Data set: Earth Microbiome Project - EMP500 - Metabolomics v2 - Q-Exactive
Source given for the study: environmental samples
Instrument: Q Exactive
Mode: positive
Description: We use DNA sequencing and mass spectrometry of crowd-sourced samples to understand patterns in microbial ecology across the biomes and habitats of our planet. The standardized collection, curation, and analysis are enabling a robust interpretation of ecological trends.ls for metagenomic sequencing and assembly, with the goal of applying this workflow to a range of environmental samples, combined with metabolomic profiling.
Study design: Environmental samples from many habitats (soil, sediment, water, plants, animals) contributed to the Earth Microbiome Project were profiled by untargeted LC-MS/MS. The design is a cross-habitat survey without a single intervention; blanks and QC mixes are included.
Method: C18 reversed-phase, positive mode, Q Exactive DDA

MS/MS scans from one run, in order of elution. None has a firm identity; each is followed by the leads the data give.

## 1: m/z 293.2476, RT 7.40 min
95.0856	100 (C7H11+)
81.0700	97 (C6H9+)
67.0546	62 (C5H7+)
109.1012	49 (C8H13+)
123.1167	23 (C9H15+)
173.1322	18
107.0855	17 (C8H11+)
69.0701	14 (C5H9+)
293.2473	14 (precursor)
121.1009	14 (C9H13+)
137.1324	12 (C10H17+)
83.0858	12 (C6H11+)
159.1164	12 (C12H15+)
135.1166	11 (C10H15+)
93.0700	11 (C7H9+)
149.1325	11 (C11H17+)
261.2218	10 (C18H29O+ (loss of CH4O))
151.1481	9 (C11H19+)
105.0700	9 (C8H9+)
133.1008	7 (C10H13+)
79.0546	6 (C6H7+)
177.1266	6 (C12H17O+)
Interpretation: Tentatively the lipid FA 18:3 methyl ester (C19H32O2, [M+H]+). Confidence 0.58.

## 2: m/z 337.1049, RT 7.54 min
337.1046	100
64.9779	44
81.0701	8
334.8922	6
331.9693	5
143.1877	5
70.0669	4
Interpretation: Ion formula probably C18H18NaO5+. A better scan would help confirm this.

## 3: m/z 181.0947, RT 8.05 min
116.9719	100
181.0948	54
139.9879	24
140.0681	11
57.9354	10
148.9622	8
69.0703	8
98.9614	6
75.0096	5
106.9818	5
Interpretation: Ion formula probably C7H14N2NaO2+. Much of the strong signal is not assigned to this ion.

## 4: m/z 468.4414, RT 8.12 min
468.4406	100 (precursor)
368.3519	89 (C23H46NO2+)
311.2949	77 (C20H39O2+)
62.0605	30 (C2H8NO+)
102.0913	28 (C5H12NO+)
328.3222	13 (C20H42NO2+)
85.0649	12 (C5H9O+)
123.1172	9 (C9H15+)
81.0699	8 (C6H9+)
84.0813	8 (C5H10N+)
286.0270	6
82.0720	6
345.1737	6
Interpretation: Likely CCCCCCCCCCCCCCCCCC(=O)OCCN1C(C)(C)CC(O)CC1(C)C or a close isomer (C29H57NO3, [M+H]+). Class: Fatty Acyls. Confidence 0.72.
Ranked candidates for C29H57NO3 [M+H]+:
  CCCCCCCCCCCCCCCCCC(=O)OCCN1C(C)(C)CC(O)CC1(C)C 72%
  other 28%

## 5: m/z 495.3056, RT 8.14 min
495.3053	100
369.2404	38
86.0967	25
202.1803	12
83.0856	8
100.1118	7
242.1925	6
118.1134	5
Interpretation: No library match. No formula scored well. Small ions: 100.1118 C6H14N+, 86.0967 C5H12N+, 83.0856 C6H11+. Commonly read as 86.0967 (leucine or isoleucine immonium), though other structures fit.

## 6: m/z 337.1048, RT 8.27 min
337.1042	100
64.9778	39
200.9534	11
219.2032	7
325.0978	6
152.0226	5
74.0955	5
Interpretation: Ion formula probably C18H18NaO5+. A better scan would help confirm this.

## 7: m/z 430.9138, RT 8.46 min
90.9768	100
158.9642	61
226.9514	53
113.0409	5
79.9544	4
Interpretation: Likely salt cluster ion: C6H6O12Na7+. Confidence 0.84.

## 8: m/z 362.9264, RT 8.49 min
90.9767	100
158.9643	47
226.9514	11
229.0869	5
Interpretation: Likely salt cluster ion: C5H5O10Na6+. Confidence 0.94.

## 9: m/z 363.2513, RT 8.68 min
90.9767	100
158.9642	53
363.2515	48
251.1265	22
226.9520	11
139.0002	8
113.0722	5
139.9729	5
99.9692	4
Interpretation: Ion formula C20H36NaO4+; adduct and structure open. Much of the strong signal is not assigned to this ion.

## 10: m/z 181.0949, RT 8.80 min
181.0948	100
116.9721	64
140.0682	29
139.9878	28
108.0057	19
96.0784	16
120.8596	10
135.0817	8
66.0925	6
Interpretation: Ion formula probably C7H14N2NaO2+.

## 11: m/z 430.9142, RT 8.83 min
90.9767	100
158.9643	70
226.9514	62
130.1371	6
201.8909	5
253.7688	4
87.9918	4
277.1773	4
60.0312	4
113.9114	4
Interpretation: Likely salt cluster ion: C6H6O12Na7+. Confidence 0.84.

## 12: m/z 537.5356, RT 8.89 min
282.2794	100 (C18H36NO+)
281.2954	33 (C18H37N2+)
299.3060	23 (C18H39N2O+)
537.5402	4 (precursor)
233.1398	3
518.9243	3
464.2865	3
165.9030	3
145.0062	3
61.0326	3
415.2234	3
334.9734	3
143.0314	3
75.8776	2
60.9829	2
Interpretation: Likely N-[2-(hexadecanoylamino)ethyl]hexadecanamide, CCCCCCCCCCCCCCCC(=O)NCCNC(=O)CCCCCCCCCCCCCCC or a close isomer (C34H68N2O2, [M+H]+). Class: Fatty Acyls. Confidence 0.72.
Ranked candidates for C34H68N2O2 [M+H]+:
  N-[2-(hexadecanoylamino)ethyl]hexadecanamide, CCCCCCCCCCCCCCCC(=O)NCCNC(=O)CCCCCCCCCCCCCCC 72%
  2-hexyl-N-[2-(2-hexyldecanoylamino)ethyl]decanamide, CCCCCCCCC(CCCCCC)C(=O)NCCNC(=O)C(CCCCCC)CCCCCCCC 4%
  other 24%

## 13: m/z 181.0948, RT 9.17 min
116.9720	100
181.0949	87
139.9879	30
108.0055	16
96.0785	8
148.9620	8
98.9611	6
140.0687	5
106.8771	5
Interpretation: Ion formula probably C7H14N2NaO2+. Much of the strong signal is not assigned to this ion.

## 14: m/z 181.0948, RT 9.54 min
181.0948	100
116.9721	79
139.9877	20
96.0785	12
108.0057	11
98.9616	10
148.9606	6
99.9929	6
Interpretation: Ion formula probably C7H14N2NaO2+.

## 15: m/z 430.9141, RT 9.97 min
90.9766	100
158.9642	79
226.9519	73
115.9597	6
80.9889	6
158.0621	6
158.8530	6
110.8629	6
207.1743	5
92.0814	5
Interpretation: Likely salt cluster ion: C6H6O12Na7+. Confidence 0.84.
